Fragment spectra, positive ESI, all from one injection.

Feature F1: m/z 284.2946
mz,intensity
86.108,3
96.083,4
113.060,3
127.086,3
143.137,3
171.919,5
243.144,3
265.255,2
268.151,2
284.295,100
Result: Best ion formula, uncertain: C18H38NO+. Retention time: 12.1 min.

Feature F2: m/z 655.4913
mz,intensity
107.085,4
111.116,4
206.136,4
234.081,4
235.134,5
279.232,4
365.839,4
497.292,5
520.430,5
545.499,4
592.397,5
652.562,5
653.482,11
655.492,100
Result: Best ion formula, uncertain: C39H68NaO6+. This ion alone may not settle the call. Retention time: 12.1 min.

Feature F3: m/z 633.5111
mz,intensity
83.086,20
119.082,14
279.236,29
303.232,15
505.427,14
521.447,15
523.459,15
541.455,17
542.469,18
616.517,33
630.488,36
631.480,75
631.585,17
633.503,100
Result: Fragments with one fitting formula: 83.086 C6H11+. Retention time: 12.1 min.

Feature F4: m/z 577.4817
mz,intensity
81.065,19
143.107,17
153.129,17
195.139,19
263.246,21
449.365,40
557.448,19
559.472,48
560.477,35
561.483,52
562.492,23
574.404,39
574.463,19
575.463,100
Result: Best ion formula, uncertain: C36H65O5+. Retention time: 12.2 min.

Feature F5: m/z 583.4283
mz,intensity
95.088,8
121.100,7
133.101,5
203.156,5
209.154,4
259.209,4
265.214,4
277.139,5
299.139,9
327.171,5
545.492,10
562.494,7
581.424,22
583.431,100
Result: Fragments with one fitting formula: 133.101 C10H13+. Retention time: 12.2 min.

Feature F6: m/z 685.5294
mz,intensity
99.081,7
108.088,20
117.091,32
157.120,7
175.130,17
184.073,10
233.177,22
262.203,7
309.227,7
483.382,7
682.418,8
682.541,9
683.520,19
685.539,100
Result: Fragments with one fitting formula: 117.091 C6H13O2+, 99.081 C6H11O+. Retention time: 12.2 min.

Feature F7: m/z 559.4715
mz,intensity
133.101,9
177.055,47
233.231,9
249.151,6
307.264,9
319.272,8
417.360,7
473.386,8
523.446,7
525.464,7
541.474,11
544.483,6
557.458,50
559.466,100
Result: Fragments with one fitting formula: 133.101 C10H13+. Retention time: 12.2 min.

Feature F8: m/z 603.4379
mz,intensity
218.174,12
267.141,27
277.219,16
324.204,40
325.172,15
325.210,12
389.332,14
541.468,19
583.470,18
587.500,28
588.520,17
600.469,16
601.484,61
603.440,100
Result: Unknown. Retention time: 12.5 min.

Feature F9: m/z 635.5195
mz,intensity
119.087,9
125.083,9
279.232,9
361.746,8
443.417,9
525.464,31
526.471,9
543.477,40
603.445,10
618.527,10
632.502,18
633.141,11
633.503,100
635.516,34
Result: No annotation. Retention time: 12.6 min.

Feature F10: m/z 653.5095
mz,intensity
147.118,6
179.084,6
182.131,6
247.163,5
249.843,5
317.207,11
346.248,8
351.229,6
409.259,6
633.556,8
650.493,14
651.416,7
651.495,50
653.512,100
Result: Fragments with one fitting formula: 147.118 C11H15+. Retention time: 13.2 min.

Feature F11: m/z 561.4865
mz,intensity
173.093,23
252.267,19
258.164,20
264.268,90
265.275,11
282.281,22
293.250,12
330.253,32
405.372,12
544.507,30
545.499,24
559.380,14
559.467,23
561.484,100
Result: Unknown. Retention time: 13.2 min.

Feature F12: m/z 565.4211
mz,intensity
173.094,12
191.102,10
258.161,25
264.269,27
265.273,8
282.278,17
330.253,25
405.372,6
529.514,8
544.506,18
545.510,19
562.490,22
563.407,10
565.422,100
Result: Ranked ion formulas (unconfirmed): C32H57N2O6+ 0.17. Retention time: 13.3 min.

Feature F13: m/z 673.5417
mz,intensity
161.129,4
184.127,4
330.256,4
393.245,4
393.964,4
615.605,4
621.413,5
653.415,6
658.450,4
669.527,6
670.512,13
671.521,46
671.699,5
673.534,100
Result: Fragments with one fitting formula: 161.129 C7H17N2O2+. Retention time: 13.4 min.

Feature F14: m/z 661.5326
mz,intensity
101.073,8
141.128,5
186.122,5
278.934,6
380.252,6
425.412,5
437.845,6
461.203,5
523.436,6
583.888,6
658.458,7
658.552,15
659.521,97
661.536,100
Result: Likely inorganic or metal-containing ion. A better scan would help confirm this. Retention time: 13.4 min.

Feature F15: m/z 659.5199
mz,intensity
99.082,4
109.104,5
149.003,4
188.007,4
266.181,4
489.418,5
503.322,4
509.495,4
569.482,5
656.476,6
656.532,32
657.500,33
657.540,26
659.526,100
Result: Best ion formula, uncertain: C39H72NaO6+. This ion alone may not settle the call. Retention time: 13.5 min.

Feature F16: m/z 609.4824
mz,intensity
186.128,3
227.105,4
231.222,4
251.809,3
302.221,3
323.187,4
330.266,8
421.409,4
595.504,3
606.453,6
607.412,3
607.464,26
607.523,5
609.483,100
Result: Best ion formula, uncertain: C38H66NaO4+. This ion alone may not settle the call. Retention time: 13.7 min.

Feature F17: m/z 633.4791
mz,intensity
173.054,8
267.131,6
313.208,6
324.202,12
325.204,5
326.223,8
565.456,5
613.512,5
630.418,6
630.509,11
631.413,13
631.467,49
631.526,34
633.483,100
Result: No confident match or formula. Retention time: 14.2 min.

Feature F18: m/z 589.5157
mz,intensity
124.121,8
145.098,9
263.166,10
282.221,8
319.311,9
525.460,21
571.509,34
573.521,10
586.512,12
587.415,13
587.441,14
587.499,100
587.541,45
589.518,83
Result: Best ion formula, uncertain: C38H69O4+. A better scan would help confirm this. Retention time: 14.3 min.

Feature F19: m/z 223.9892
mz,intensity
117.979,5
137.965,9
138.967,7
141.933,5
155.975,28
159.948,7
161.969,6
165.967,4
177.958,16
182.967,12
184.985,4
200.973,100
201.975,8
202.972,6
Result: Likely inorganic or metal-containing ion. Retention time: 14.7 min.

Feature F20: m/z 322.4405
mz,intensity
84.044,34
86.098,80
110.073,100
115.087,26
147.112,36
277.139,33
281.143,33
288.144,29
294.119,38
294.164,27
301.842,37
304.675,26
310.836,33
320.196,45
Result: Fragments with one fitting formula: 115.087 C5H11N2O+, 84.044 C4H6NO+. Possible markers: 84.044 (glutamate or glutamine fragment). Retention time: 15.0 min.

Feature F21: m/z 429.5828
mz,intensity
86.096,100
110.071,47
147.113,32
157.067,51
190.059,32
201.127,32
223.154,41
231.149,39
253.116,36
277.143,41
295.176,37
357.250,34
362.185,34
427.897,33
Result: Fragments with one fitting formula: 147.113 C6H15N2O2+, 110.071 C5H8N3+, 86.096 C5H12N+. Possible markers: 110.071 (histidine immonium), 86.096 (leucine or isoleucine immonium). Retention time: 15.0 min.

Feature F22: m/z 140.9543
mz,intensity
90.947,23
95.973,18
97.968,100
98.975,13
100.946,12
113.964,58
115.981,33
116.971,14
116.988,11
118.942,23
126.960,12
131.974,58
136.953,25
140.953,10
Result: Likely inorganic or metal-containing ion. Retention time: 15.0 min.

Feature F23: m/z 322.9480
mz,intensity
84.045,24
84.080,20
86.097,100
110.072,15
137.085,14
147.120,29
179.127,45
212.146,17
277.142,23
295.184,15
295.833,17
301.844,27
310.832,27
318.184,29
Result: Fragments with one fitting formula: 86.097 C5H12N+, 84.045 C4H6NO+. Possible markers: 86.097 (leucine or isoleucine immonium), 84.045 (glutamate or glutamine fragment). Retention time: 15.0 min.

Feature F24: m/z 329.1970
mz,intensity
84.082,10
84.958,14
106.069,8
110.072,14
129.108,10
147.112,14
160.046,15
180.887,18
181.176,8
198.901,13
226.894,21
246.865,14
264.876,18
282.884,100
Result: Fragments with one fitting formula: 147.112 C6H15N2O2+. Retention time: 15.0 min.

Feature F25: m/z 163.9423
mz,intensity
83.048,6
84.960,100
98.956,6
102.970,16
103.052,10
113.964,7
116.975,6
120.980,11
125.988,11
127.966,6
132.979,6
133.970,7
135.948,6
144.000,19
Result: Likely inorganic or metal-containing ion. Retention time: 15.0 min.

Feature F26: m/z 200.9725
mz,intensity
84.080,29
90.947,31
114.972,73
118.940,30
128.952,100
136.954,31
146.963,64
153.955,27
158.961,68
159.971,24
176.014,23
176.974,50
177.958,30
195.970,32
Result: Likely inorganic or metal-containing ion. Retention time: 15.0 min.

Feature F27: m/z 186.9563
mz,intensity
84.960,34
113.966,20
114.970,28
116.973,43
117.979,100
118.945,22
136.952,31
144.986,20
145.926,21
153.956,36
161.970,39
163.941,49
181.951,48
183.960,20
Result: Likely inorganic or metal-containing ion. Retention time: 15.0 min.

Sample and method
Organism: Mus musculus
Instrument: maXis
Study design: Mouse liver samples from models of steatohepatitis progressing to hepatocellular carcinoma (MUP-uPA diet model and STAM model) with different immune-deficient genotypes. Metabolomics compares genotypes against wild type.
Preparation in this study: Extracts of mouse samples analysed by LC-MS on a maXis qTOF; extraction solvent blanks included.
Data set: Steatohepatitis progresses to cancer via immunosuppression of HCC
Keywords: HCC, NAFLD, NASH
MassIVE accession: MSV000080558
